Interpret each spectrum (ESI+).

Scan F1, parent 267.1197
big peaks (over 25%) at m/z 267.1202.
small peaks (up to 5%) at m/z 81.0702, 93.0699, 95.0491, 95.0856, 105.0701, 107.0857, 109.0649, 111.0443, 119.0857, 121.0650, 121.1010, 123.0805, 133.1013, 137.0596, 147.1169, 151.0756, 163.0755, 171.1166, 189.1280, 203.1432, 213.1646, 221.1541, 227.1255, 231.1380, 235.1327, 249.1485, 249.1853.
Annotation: Likely formula C12H20O5 ([M+Na]+, ion C12H20NaO5+). This scan alone may not settle the call. Confidence 0.75. Observed at 7.2 min.
Assigned peaks: 81.0702: C6H9+; 93.0699: C7H9+; 95.0491: C6H7O+; 95.0856: C7H11+; 105.0701: C8H9+; 107.0857: C8H11+; 109.0649: C7H9O+; 111.0443: C6H7O2+; 119.0857: C9H11+; 121.0650: C8H9O+; 121.1010: C9H13+; 123.0805: C8H11O+; 133.1013: C10H13+; 137.0596: C8H9O2+; 147.1169: C11H15+; 151.0756: C9H11O2+; 163.0755: C10H11O2+; 267.1202: C12H20NaO5+ precursor

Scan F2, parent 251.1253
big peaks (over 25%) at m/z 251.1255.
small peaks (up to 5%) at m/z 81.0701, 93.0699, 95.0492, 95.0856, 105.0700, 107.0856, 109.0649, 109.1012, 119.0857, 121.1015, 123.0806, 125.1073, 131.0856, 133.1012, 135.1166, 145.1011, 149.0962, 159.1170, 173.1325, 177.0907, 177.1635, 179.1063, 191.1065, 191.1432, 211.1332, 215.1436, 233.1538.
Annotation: Likely formula C12H20O4 ([M+Na]+, ion C12H20NaO4+). This ion alone may not settle the call. Confidence 0.90. Observed at 7.4 min.
Assigned peaks: 81.0701: C6H9+; 93.0699: C7H9+; 95.0492: C6H7O+; 95.0856: C7H11+; 105.0700: C8H9+; 107.0856: C8H11+; 109.0649: C7H9O+; 109.1012: C8H13+; 119.0857: C9H11+; 121.1015: C9H13+; 123.0806: C8H11O+; 131.0856: C10H11+; 133.1012: C10H13+; 135.1166: C10H15+; 145.1011: C11H13+; 149.0962: C10H13O+; 159.1170: C12H15+ (H5NaO4 lost); 177.0907: C11H13O2+ (CH7NaO2 lost); 179.1063: C11H15O2+ (CH5NaO2 lost); 191.1065: C12H15O2+ (H5NaO2 lost); 211.1332: C12H19O3+ (HNaO lost); 251.1255: C12H20NaO4+ precursor

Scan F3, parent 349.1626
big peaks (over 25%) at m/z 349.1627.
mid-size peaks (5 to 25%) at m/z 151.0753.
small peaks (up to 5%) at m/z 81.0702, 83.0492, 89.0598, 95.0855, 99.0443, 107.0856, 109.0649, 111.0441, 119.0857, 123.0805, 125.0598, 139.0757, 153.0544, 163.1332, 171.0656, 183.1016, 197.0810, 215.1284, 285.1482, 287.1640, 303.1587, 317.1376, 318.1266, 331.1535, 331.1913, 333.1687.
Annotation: Best ion formula, uncertain: C17H26NaO6+. Confidence 0.57. Observed at 7.3 min.
Assigned peaks: 81.0702: C6H9+; 83.0492: C5H7O+; 89.0598: C4H9O2+; 95.0855: C7H11+; 99.0443: C5H7O2+; 107.0856: C8H11+; 109.0649: C7H9O+; 111.0441: C6H7O2+; 119.0857: C9H11+; 123.0805: C8H11O+; 125.0598: C7H9O2+; 139.0757: C8H11O2+; 151.0753: C9H11O2+; 153.0544: C8H9O3+; 163.1332: C8H19O3+; 171.0656: C8H11O4+; 183.1016: C10H15O3+; 197.0810: C10H13O4+; 215.1284: C11H19O4+; 303.1587: C16H24NaO4+ (CH2O2 lost); 317.1376: C16H22NaO5+ (CH4O lost); 331.1535: C17H24NaO5+ (H2O lost); 349.1627: C17H26NaO6+ precursor

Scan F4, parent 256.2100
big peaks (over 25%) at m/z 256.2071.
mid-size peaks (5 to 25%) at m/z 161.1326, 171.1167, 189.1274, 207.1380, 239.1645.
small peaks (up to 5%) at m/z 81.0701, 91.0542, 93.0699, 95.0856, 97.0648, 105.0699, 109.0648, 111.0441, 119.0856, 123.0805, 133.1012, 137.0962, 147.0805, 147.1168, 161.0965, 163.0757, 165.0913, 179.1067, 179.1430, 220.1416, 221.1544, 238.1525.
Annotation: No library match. Formula: undetermined. Small ions: 95.0856 C7H11+, 81.0701 C6H9+. Observed at 7.2 min.

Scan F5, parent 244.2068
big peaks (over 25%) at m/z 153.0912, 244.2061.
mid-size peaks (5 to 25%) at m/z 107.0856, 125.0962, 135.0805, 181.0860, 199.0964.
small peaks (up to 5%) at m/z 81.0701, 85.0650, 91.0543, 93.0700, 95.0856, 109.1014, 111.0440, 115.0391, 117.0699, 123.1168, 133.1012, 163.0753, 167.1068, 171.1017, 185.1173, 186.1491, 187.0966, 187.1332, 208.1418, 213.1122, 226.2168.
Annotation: Best ion formula, uncertain: C17H26N+. This scan alone may not settle the call. Observed at 7.1 min.

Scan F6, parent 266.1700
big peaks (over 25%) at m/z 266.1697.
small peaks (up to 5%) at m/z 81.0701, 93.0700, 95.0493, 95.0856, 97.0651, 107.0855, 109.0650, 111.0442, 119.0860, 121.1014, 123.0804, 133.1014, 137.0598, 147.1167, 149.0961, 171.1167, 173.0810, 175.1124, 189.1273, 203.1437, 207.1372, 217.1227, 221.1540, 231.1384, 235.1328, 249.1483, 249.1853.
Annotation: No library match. Formula: undetermined. Small ions: 147.1167 C11H15+, 133.1014 C10H13+, 121.1014 C9H13+, 119.0860 C9H11+, 107.0855 C8H11+, 95.0856 C7H11+, 93.0700 C7H9+, 81.0701 C6H9+. Observed at 7.4 min.

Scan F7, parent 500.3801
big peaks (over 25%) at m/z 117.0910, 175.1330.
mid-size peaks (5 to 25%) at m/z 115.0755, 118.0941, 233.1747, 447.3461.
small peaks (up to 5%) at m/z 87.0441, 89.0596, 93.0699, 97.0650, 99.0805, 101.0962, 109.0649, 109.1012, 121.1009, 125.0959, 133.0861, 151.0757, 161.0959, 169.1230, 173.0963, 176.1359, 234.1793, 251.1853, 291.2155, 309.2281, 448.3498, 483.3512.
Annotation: Likely PPG (8), CC(O)COC(C)COC(C)COC(C)COC(C)COC(C)COC(C)COC(C)CO (C24H50O9, [M+NH4]+). Class: Organooxygen compounds. Confidence 0.75. Observed at 7.6 min.
Assigned peaks: 115.0755: C6H11O2+; 117.0910: C6H13O2+; 175.1330: C9H19O3+; 233.1747: C12H25O4+
Chance of each structure for C24H50O9 [M+NH4]+: PPG (8), CC(O)COC(C)COC(C)COC(C)COC(C)COC(C)COC(C)COC(C)CO (0.75); OCCCOCCCOCCCOCCCOCCCOCCCOCCCOCCCO (0.05); CC(O)COC(C)COC(C)COC(C)COCC(C)OCC(C)OCC(C)OCC(C)O (0.04); something else (0.16)

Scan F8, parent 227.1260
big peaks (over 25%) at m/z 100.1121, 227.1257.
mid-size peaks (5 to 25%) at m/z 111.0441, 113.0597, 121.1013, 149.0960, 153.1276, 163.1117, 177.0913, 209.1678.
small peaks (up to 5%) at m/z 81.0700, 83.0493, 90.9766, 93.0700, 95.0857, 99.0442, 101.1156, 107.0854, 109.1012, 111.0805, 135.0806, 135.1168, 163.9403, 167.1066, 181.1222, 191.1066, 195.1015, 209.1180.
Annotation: Best ion formula, uncertain: C10H20NaO4+. The call may need more than this one scan. Observed at 7.2 min.

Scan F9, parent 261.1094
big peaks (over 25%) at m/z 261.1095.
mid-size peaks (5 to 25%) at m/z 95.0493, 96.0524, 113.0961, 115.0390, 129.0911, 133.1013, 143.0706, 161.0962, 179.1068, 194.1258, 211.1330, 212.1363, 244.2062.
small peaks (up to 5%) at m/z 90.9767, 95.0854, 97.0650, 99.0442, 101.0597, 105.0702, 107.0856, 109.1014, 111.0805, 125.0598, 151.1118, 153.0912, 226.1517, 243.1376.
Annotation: Likely formula C13H18O4 ([M+Na]+, ion C13H18NaO4+). This ion alone may not settle the call. Confidence 0.73. Observed at 7.6 min.
Assigned peaks: 95.0493: C6H7O+; 95.0854: C7H11+; 97.0650: C6H9O+; 99.0442: C5H7O2+; 101.0597: C5H9O2+; 105.0702: C8H9+; 107.0856: C8H11+; 109.1014: C8H13+; 111.0805: C7H11O+; 113.0961: C7H13O+; 115.0390: C5H7O3+; 125.0598: C7H9O2+; 129.0911: C7H13O2+; 133.1013: C10H13+; 143.0706: C7H11O3+; 151.1118: C10H15O+; 153.0912: C9H13O2+; 161.0962: C11H13O+; 179.1068: C11H15O2+ (C2H3NaO2 lost); 261.1095: C13H18NaO4+ precursor

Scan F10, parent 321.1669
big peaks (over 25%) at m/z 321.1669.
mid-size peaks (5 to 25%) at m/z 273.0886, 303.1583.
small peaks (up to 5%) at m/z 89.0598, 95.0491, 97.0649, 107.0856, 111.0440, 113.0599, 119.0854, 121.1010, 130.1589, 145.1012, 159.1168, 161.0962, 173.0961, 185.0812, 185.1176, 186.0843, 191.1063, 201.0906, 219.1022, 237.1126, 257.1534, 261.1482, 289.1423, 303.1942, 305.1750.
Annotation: Best ion formula, uncertain: C16H26NaO5+. Confidence 0.66. Observed at 7.6 min.
Assigned peaks: 89.0598: C4H9O2+; 95.0491: C6H7O+; 97.0649: C6H9O+; 107.0856: C8H11+; 111.0440: C6H7O2+; 113.0599: C6H9O2+; 119.0854: C9H11+; 121.1010: C9H13+; 145.1012: C11H13+; 159.1168: C12H15+; 161.0962: C11H13O+; 173.0961: C12H13O+; 185.0812: C9H13O4+; 185.1176: C10H17O3+; 191.1063: C12H15O2+; 201.0906: C13H13O2+; 219.1022: C13H15O3+; 237.1126: C13H17O4+ (C3H9NaO lost); 261.1482: C16H21O3+ (H5NaO2 lost); 289.1423: C15H22NaO4+ (CH4O lost); 303.1583: C16H24NaO4+ (H2O lost); 321.1669: C16H26NaO5+ precursor
Chance of each structure for C16H26O5 [M+Na]+: Artemether, COC1OC2OC3(C)CCC4C(C)CCC(C1C)C24OO3 (0.24); COC1OC2OC3(C)OC24C(CC3O)C(C)CCC4C1C (0.07); something else (0.69)

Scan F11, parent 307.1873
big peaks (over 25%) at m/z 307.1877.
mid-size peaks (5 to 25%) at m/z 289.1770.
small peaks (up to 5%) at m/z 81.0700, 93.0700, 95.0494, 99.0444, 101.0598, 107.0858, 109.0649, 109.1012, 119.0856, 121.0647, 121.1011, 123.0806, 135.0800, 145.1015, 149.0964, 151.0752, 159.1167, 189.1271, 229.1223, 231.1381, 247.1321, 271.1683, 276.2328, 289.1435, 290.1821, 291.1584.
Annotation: Best ion formula, uncertain: C16H28NaO4+. Confidence 0.63. Observed at 7.7 min.
Assigned peaks: 81.0700: C6H9+; 93.0700: C7H9+; 95.0494: C6H7O+; 99.0444: C5H7O2+; 101.0598: C5H9O2+; 107.0858: C8H11+; 109.0649: C7H9O+; 109.1012: C8H13+; 119.0856: C9H11+; 121.0647: C8H9O+; 121.1011: C9H13+; 123.0806: C8H11O+; 135.0800: C9H11O+; 145.1015: C11H13+; 149.0964: C10H13O+; 151.0752: C9H11O2+; 159.1167: C12H15+; 189.1271: C13H17O+; 247.1321: C13H20NaO3+ (C3H8O lost); 289.1770: C16H26NaO3+ (H2O lost); 291.1584: C15H24NaO4+ (CH4 lost); 307.1877: C16H28NaO4+ precursor

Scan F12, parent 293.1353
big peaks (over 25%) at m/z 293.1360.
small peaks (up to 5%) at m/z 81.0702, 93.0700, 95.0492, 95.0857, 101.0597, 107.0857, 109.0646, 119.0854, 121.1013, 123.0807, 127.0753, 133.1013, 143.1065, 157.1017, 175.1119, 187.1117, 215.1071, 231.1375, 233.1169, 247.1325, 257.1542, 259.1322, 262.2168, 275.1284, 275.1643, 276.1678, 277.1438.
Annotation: Best ion formula, uncertain: C14H22NaO5+. This ion alone may not settle the call. Confidence 0.87. Observed at 7.2 min.
Assigned peaks: 81.0702: C6H9+; 93.0700: C7H9+; 95.0492: C6H7O+; 95.0857: C7H11+; 101.0597: C5H9O2+; 107.0857: C8H11+; 109.0646: C7H9O+; 119.0854: C9H11+; 121.1013: C9H13+; 123.0807: C8H11O+; 127.0753: C7H11O2+; 133.1013: C10H13+; 143.1065: C8H15O2+; 157.1017: C12H13+; 175.1119: C12H15O+; 187.1117: C13H15O+; 215.1071: C14H15O2+ (H7NaO3 lost); 233.1169: C14H17O3+ (H5NaO2 lost); 293.1360: C14H22NaO5+ precursor

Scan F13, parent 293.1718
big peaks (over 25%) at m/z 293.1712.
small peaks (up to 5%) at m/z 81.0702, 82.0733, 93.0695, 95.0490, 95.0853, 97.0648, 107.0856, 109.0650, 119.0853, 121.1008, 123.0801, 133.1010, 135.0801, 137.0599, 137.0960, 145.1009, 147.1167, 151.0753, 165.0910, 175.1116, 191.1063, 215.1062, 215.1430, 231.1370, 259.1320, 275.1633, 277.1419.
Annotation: Likely formula C15H26O4 ([M+Na]+, ion C15H26NaO4+). This ion alone may not settle the call. Confidence 0.88. Observed at 7.6 min.
Assigned peaks: 81.0702: C6H9+; 93.0695: C7H9+; 95.0490: C6H7O+; 95.0853: C7H11+; 97.0648: C6H9O+; 107.0856: C8H11+; 109.0650: C7H9O+; 119.0853: C9H11+; 121.1008: C9H13+; 123.0801: C8H11O+; 133.1010: C10H13+; 135.0801: C9H11O+; 137.0599: C8H9O2+; 137.0960: C9H13O+; 145.1009: C11H13+; 147.1167: C11H15+; 151.0753: C9H11O2+; 165.0910: C10H13O2+; 175.1116: C12H15O+; 191.1063: C12H15O2+; 215.1430: C15H19O+ (H7NaO3 lost); 275.1633: C15H24NaO3+ (H2O lost); 277.1419: C14H22NaO4+ (CH4 lost); 293.1712: C15H26NaO4+ precursor

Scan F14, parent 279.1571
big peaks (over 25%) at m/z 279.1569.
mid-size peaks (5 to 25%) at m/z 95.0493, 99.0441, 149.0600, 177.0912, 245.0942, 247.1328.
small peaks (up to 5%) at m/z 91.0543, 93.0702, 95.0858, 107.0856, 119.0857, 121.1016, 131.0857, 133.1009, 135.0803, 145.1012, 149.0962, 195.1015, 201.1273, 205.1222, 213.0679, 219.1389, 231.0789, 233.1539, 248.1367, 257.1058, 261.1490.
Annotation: Best ion formula, uncertain: C14H24NaO4+. This scan alone may not settle the call. Confidence 0.71. Observed at 7.4 min.
Assigned peaks: 91.0543: C7H7+; 93.0702: C7H9+; 95.0493: C6H7O+; 95.0858: C7H11+; 99.0441: C5H7O2+; 107.0856: C8H11+; 119.0857: C9H11+; 121.1016: C9H13+; 131.0857: C10H11+; 133.1009: C10H13+; 135.0803: C9H11O+; 145.1012: C11H13+; 149.0600: C9H9O2+; 149.0962: C10H13O+; 177.0912: C11H13O2+; 195.1015: C11H15O3+ (C3H9NaO lost); 201.1273: C14H17O+ (H7NaO3 lost); 205.1222: C13H17O2+ (CH7NaO2 lost); 219.1389: C14H19O2+ (H5NaO2 lost); 279.1569: C14H24NaO4+ precursor

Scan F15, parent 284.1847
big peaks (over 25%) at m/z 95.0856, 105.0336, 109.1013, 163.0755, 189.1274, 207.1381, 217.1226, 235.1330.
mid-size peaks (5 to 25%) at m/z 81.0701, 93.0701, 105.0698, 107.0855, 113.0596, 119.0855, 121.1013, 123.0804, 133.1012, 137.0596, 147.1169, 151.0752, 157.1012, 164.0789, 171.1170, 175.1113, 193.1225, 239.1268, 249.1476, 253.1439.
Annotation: Best ion formula, uncertain: C15H26NO4+. Confidence 0.87. Observed at 7.5 min.
Assigned peaks: 81.0701: C6H9+; 93.0701: C7H9+; 95.0856: C7H11+; 105.0336: C7H5O+; 105.0698: C8H9+; 107.0855: C8H11+; 109.1013: C8H13+; 113.0596: C6H9O2+; 119.0855: C9H11+; 121.1013: C9H13+; 123.0804: C8H11O+; 133.1012: C10H13+; 137.0596: C8H9O2+; 147.1169: C11H15+; 151.0752: C9H11O2+; 157.1012: C12H13+; 171.1170: C13H15+; 175.1113: C12H15O+; 189.1274: C13H17O+ (C2H9NO3 lost); 193.1225: C12H17O2+ (C3H9NO2 lost); 207.1381: C13H19O2+ (C2H7NO2 lost); 217.1226: C14H17O2+ (CH9NO2 lost); 235.1330: C14H19O3+ (CH7NO lost); 239.1268: C13H19O4+ (C2H7N lost); 249.1476: C15H21O3+ (H2O + NH3 lost); 253.1439: C14H21O4+ (CH5N lost)

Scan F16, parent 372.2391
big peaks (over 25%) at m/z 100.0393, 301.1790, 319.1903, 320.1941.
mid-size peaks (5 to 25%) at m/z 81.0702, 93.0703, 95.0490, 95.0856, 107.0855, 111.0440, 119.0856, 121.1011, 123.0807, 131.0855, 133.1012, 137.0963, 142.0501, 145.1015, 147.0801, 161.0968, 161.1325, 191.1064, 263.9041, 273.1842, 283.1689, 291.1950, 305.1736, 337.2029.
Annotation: Best ion formula, uncertain: C19H34NO6+. Confidence 0.54. Observed at 7.5 min.
Assigned peaks: 81.0702: C6H9+; 93.0703: C7H9+; 95.0490: C6H7O+; 95.0856: C7H11+; 100.0393: C4H6NO2+; 107.0855: C8H11+; 111.0440: C6H7O2+; 119.0856: C9H11+; 121.1011: C9H13+; 123.0807: C8H11O+; 131.0855: C10H11+; 133.1012: C10H13+; 137.0963: C9H13O+; 142.0501: C6H8NO3+; 145.1015: C11H13+; 147.0801: C10H11O+; 161.0968: C11H13O+; 161.1325: C12H17+; 191.1064: C12H15O2+; 273.1842: C18H25O2+ (CH9NO4 lost); 283.1689: C19H23O2+ (H11NO4 lost); 291.1950: C18H27O3+ (CH7NO3 lost); 301.1790: C19H25O3+ (H9NO3 lost); 305.1736: C18H25O4+ (CH9NO2 lost); 319.1903: C19H27O4+ (2 H2O + NH3 lost); 337.2029: C19H29O5+ (H2O + NH3 lost)

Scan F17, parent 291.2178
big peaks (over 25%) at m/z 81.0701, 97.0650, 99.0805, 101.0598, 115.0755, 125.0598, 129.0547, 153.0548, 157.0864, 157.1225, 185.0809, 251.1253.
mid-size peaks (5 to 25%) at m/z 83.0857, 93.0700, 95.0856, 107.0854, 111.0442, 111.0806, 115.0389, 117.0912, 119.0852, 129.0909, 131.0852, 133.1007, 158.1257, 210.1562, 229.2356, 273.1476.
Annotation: Best ion formula, uncertain: C15H31O5+. This scan alone may not settle the call. Confidence 0.72. Observed at 7.3 min.
Assigned peaks: 81.0701: C6H9+; 83.0857: C6H11+; 93.0700: C7H9+; 95.0856: C7H11+; 97.0650: C6H9O+; 99.0805: C6H11O+; 101.0598: C5H9O2+; 107.0854: C8H11+; 111.0442: C6H7O2+; 111.0806: C7H11O+; 115.0389: C5H7O3+; 115.0755: C6H11O2+; 117.0912: C6H13O2+; 119.0852: C9H11+; 125.0598: C7H9O2+; 129.0547: C6H9O3+; 129.0909: C7H13O2+; 131.0852: C10H11+; 133.1007: C10H13+; 157.0864: C8H13O3+; 157.1225: C9H17O2+

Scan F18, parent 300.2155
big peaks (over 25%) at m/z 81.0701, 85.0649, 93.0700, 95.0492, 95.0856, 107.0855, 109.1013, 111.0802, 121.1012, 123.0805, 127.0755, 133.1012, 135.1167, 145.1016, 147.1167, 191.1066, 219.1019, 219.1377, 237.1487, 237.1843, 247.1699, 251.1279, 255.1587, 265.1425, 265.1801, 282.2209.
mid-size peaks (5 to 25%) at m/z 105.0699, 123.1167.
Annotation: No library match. Formula: undetermined. Neutral losses: C2H7N to 255.1587. Small ions: 135.1167 C10H15+, 123.1167 C9H15+, 121.1012 C9H13+, 109.1013 C8H13+, 107.0855 C8H11+, 95.0856 C7H11+, 93.0700 C7H9+, 81.0701 C6H9+. Observed at 7.2 min.

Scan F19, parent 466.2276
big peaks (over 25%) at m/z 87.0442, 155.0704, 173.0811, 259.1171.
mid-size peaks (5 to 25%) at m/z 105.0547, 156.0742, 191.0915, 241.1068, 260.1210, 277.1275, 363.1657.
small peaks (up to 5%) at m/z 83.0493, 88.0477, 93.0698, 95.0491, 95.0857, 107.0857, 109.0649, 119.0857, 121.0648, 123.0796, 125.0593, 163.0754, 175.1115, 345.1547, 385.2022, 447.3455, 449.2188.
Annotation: Likely CC(O)CC(=O)OC(C)CC(=O)OC(C)CC(=O)OC(C)CC(=O)OC(C)CC(=O)O (C20H32O11, [M+NH4]+). Class: Carboxylic acids and derivatives. Confidence 0.72. Observed at 7.3 min.
Assigned peaks: 87.0442: C4H7O2+; 95.0491: C6H7O+; 95.0857: C7H11+; 105.0547: C4H9O3+; 109.0649: C7H9O+; 119.0857: C9H11+; 155.0704: C8H11O3+; 163.0754: C10H11O2+; 173.0811: C8H13O4+; 175.1115: C12H15O+; 191.0915: C8H15O5+; 241.1068: C12H17O5+; 259.1171: C12H19O6+; 277.1275: C12H21O7+; 345.1547: C16H25O8+; 363.1657: C16H27O9+
Chance of each structure for C20H32O11 [M+NH4]+: CC(O)CC(=O)OC(C)CC(=O)OC(C)CC(=O)OC(C)CC(=O)OC(C)CC(=O)O (0.72); something else (0.28)

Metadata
Source given for the study: environmental samples
Instrument: Q Exactive
Preparation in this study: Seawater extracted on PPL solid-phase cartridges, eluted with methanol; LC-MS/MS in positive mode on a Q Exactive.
Method: positive mode
Material: seawater dissolved organic matter
Extract: PPL solid-phase extraction
Dataset: Marine DOM Hawaii K-Bay Survey
Keywords: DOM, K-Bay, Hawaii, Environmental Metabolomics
